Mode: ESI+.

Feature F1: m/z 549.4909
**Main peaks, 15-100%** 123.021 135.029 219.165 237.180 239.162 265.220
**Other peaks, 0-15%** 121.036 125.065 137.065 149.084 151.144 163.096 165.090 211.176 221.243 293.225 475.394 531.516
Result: Ion formula C35H65O4+; adduct and structure open. A better scan would help confirm this. Much of the strong signal is not assigned to this ion. tR 890 s.

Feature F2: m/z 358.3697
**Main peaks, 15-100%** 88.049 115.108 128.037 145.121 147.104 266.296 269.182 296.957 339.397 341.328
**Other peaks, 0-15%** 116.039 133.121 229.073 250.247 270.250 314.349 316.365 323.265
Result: Best ion formula, uncertain: C22H48NO2+. tR 882 s.

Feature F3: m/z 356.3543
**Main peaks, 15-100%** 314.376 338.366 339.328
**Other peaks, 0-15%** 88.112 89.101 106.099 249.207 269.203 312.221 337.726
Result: Best ion formula, uncertain: C22H46NO2+. Much of the strong signal is not assigned to this ion. tR 889 s.

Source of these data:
Species: Homo sapiens
Mass spectrometer: LTQ Orbitrap Velos
Run details: strain: HEK293T; time: 48 h; material: cells
Project: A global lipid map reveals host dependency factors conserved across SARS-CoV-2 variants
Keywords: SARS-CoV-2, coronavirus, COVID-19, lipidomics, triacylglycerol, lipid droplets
